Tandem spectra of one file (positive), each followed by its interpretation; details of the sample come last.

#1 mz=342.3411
mz 282.3159 abund 100 = C19H40N+ (C2H4O2 lost); mz 283.3218 abund 13
-> Best ion formula, uncertain: C21H44NO2+. (p = 0.51). Retention time: 1018 s.
Structure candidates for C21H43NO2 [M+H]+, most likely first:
3-(octadecylamino)propanoic acid, CCCCCCCCCCCCCCCCCCNCCC(=O)O 0.11
none of these 0.89

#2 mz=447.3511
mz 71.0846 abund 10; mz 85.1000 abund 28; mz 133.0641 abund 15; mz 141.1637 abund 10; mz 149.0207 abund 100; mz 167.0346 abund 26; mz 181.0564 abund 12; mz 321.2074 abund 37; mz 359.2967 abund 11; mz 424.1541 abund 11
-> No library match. Formula: undetermined. By mass alone: 141.1637 C10H21+, 71.0846 C5H11+. Retention time: 1022 s.

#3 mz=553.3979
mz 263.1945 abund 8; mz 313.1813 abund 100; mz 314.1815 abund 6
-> Ion C30H58NaO5S+, likely [M+Na]+ of C30H58O5S; structure open. (p = 0.71). Retention time: 1029 s.
Structure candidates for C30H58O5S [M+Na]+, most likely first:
Didodecyl 3,3'-sulphinylbispropionate, CCCCCCCCCCCCOC(=O)CC[S+]([O-])CCC(=O)OCCCCCCCCCCCC 0.37
none of these 0.63

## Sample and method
MS platform: Maxis II HD Bruker q-TOF
Sample metadata: material: NIH natural products library plate 15; method: filtering window 2 Da
Data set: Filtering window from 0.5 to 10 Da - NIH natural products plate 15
